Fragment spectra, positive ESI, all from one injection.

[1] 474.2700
(227.1273 100)(C12H19O4+)  (213.1118 61)(C11H17O4+)  (231.1222 56)(C11H19O5+)  (125.0960 45)  (439.2311 38)(C23H35O8+ loss of H2O + NH3)  (189.1118 35)(C9H17O4+)  (245.1376 31)(C12H21O5+)  (121.1012 30)(C9H13+)  (163.1113 29)(C11H15O+)  (107.0865 29)(C8H11+)  (97.1020 27)(C7H13+)  (95.0853 26)(C7H11+)  (175.0988 26)(C11H13NO+•)  (99.0439 26)(C5H7O2+)  (83.0854 24)(C6H11+)  (59.0495 24)(C3H7O+)  (149.0959 24)(C10H13O+)  (93.0708 19)(C7H9+)
-> Tentative composition C23H40NO9+. Another ion of the same compound would help confirm this. (p = 0.70). Observed at 4.0 min.

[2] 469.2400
(469.2391 100)(C22H38NaO9+ precursor)  (125.0960 63)  (97.1011 41)(C7H13+)  (189.1147 36)  (227.1272 35)(C12H19O4+)  (133.1013 31)(C10H13+)  (107.0854 26)(C8H11+)  (99.0440 24)(C5H7O2+)  (95.0854 20)(C7H11+)  (93.0698 20)(C7H9+)  (183.1015 19)(C10H15O3+)  (83.0855 18)(C6H11+)  (225.1102 17)(C10H18NaO4+)  (161.0961 17)(C11H13O+)  (281.1401 16)(C15H21O5+)  (165.0905 16)(C10H13O2+)  (55.0546 15)(C4H7+)  (81.0705 15)(C6H9+)
-> Tentative composition C22H38NaO9+. Observed at 4.1 min.

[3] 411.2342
(411.2344 100)(C22H35O7+ precursor)  (125.0960 23)  (99.0439 20)(C5H7O2+)  (127.1117 16)(C8H15O+)  (121.1011 16)(C9H13+)  (123.0803 15)  (107.0855 14)(C8H11+)  (109.0648 13)(C7H9O+)  (93.0697 12)(C7H9+)  (95.0853 12)(C7H11+)  (109.1013 12)(C8H13+)  (81.0698 11)(C6H9+)  (155.1064 11)(C9H15O2+)  (127.0753 11)(C7H11O2+)  (71.0493 10)(C4H7O+)  (83.0492 10)(C5H7O+)  (95.0491 9)(C6H7O+)  (137.0978 9)
-> Tentative composition C22H35O7+. This scan alone may not settle the call. (p = 0.58). Observed at 4.1 min.

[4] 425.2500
(425.2534 100)(C21H38NaO7+ precursor)  (209.1148 35)(C10H18NaO3+)  (99.0438 23)(C5H7O2+)  (125.0960 22)  (107.0855 22)(C8H11+)  (109.1012 22)(C8H13+)  (95.0855 21)(C7H11+)  (227.1275 17)(C12H19O4+)  (93.0697 16)(C7H9+)  (133.1010 15)(C10H13+)  (83.0493 14)(C5H7O+)  (163.1116 14)(C11H15O+)  (71.0492 14)(C4H7O+)  (109.0647 14)(C7H9O+)  (137.0963 14)(C9H13O+)  (111.0807 13)(C7H11O+)  (123.0805 13)  (83.0862 13)(C6H11+)
-> Ion C21H38NaO7+, likely [M+Na]+ of C21H38O7; structure open. (p = 0.76). Observed at 4.1 min.

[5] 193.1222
(107.9598 100)  (135.0441 71)(C8H7O2+ loss of C4H10)  (109.9585 71)  (123.0440 51)(C7H7O2+ loss of C5H10)  (161.0596 41)  (133.0648 36)(C9H9O+ loss of C3H8O)  (81.0335 35)(C5H5O+)  (105.0697 32)(C8H9+ loss of C4H8O2)  (81.0700 24)(C6H9+)  (58.0656 22)  (153.9482 22)  (151.9496 22)  (93.0699 20)(C7H9+)  (108.9609 20)  (107.0867 19)  (133.1013 18)(C10H13+ loss of C2H4O2)  (169.9604 18)  (135.1170 18)(C10H15+ loss of C2H2O2)
-> The ion is C12H17O2+. (p = 0.99). Observed at 4.0 min.

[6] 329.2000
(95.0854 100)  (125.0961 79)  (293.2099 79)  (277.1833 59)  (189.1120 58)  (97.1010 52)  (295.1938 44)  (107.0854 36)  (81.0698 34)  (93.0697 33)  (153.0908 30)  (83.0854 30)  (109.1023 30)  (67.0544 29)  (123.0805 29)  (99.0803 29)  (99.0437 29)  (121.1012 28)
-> Fragments with one fitting formula: 121.1012 C9H13+, 107.0854 C8H11+, 97.1010 C7H13+, 95.0854 C7H11+, 93.0697 C7H9+, 83.0854 C6H11+, 81.0698 C6H9+, 67.0544 C5H7+. Observed at 4.1 min.

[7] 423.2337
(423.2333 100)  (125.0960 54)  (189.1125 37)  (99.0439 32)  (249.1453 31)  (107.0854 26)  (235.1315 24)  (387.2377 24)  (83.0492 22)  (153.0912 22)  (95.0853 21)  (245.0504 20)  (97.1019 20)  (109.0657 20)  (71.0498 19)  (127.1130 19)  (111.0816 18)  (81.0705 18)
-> Fragments with one fitting formula: 109.0657 C7H9O+, 107.0854 C8H11+, 97.1019 C7H13+, 95.0853 C7H11+, 81.0705 C6H9+, 71.0498 C4H7O+. Observed at 4.1 min.

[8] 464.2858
(245.1377 100)(C12H21O5+)  (249.1093 98)  (259.1532 85)(C13H23O5+)  (241.1431 83)(C13H21O4+)  (227.1273 65)(C12H19O4+)  (203.1277 64)(C10H19O4+)  (189.1119 63)(C9H17O4+)  (429.2477 59)(C22H37O8+ loss of H2O + NH3)  (125.0961 59)  (139.1116 52)(C9H15O+)  (97.1010 36)(C7H13+)  (121.1011 34)(C9H13+)  (305.1342 27)  (411.2372 27)(C22H35O7+ loss of 2 H2O + NH3)  (107.0855 26)(C8H11+)  (81.0699 19)(C6H9+)  (430.2509 17)  (93.0697 16)(C7H9+)
-> Tentative composition C22H42NO9+. Observed at 4.1 min.

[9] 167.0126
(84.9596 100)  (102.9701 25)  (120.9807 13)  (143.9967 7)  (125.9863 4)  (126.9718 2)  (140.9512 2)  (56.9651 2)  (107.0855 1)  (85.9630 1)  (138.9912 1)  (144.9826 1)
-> Likely calcium adduct ion: CaC5H7N2O2+. (p = 0.89). Observed at 4.1 min.

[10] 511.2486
(59.0495 100)(C3H7O+)  (125.0960 95)  (99.0449 71)(C5H7O2+)  (107.0866 64)(C8H11+)  (109.0645 52)(C7H9O+)  (71.0494 51)(C4H7O+)  (95.0863 50)(C7H11+)  (93.0706 46)(C7H9+)  (127.0768 45)  (153.0928 44)  (109.1021 43)(C8H13+)  (83.0499 43)(C5H7O+)  (95.0499 43)(C6H7O+)  (123.0820 43)  (183.1039 43)  (121.1027 40)  (119.0870 39)  (81.0707 39)(C6H9+)
-> Ion C24H40NaO10+, likely [M+Na]+ of C24H40O10; structure open. (p = 0.75). Observed at 4.1 min.

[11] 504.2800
(227.1275 100)(C12H19O4+)  (245.1376 71)(C12H21O5+)  (299.1478 58)(C15H23O6+)  (125.0960 57)  (189.1148 53)(C12H15NO+•)  (469.2427 36)(C24H37O9+ loss of H2O + NH3)  (97.1011 34)(C7H13+)  (133.1012 24)(C10H13+)  (107.0855 17)(C8H11+)  (225.1156 16)(C15H15NO+•)  (228.1344 15)  (161.0982 14)  (83.0854 14)(C6H11+)  (189.0943 13)  (171.1016 13)(C9H15O3+)  (246.1423 12)  (151.1115 12)(C10H15O+)  (109.1012 11)(C8H13+)
-> Tentative composition C24H42NO10+. Another ion of the same compound would help confirm this. (p = 0.52). Observed at 4.1 min.

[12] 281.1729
(281.1725 100)(C16H25O4+ precursor)  (211.0756 22)  (93.0699 15)(C7H9+)  (95.0854 14)(C7H11+)  (99.0805 12)(C6H11O+)  (71.0856 11)(C5H11+)  (107.0854 10)(C8H11+)  (81.0698 10)(C6H9+)  (263.1677 9)  (109.1011 8)(C8H13+)  (125.0962 8)  (206.1568 7)  (123.0818 7)  (109.0658 7)(C7H9O+)  (71.0499 6)(C4H7O+)  (121.1022 6)(C9H13+)  (149.0977 6)  (137.0978 6)
-> Tentative composition C16H25O4+. (p = 0.80). Observed at 4.1 min.

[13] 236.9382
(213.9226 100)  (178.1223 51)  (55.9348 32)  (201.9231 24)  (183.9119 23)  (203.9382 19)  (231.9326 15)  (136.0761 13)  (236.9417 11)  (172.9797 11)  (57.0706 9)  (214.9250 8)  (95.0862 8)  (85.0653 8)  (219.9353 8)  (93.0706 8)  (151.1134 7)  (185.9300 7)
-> Reads as inorganic or metal-containing ion. (p = 0.80). Observed at 4.1 min.

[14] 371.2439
(125.0959 100)  (109.1010 93)(C8H13+)  (67.0544 61)(C5H7+)  (107.0854 59)(C8H11+)  (97.1011 56)(C7H13+)  (99.0440 49)(C5H7O2+)  (167.1063 48)(C10H15O2+)  (81.0700 48)(C6H9+)  (95.0854 45)(C7H11+)  (155.1084 38)  (55.0547 36)(C4H7+)  (123.0808 36)  (93.0698 35)(C7H9+)  (99.0802 35)(C6H11O+)  (371.2422 34)(C20H35O6+ precursor)  (59.0495 34)(C3H7O+)  (229.1426 34)(C12H21O4+)  (119.0855 33)(C9H11+)
-> Tentative composition C20H35O6+. Another ion of the same compound would help confirm this. (p = 0.85). Observed at 4.1 min.

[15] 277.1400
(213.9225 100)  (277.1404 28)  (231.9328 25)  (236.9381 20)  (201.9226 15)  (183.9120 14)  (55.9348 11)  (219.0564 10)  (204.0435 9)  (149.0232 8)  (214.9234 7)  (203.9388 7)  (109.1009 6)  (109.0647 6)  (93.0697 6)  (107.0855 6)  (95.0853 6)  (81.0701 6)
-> Tentative composition C14H22NaO4+. This spectrum alone may not be enough to confirm it. Much of the strong signal is not assigned to this ion. Observed at 4.1 min.

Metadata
Sample origin: Homo sapiens
Instrument: Q Exactive
Preparation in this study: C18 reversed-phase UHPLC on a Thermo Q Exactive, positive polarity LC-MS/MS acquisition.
Material: feces
Method: C18 RP-UHPLC, positive mode, Q Exactive
Dataset: ONR HumanStudy
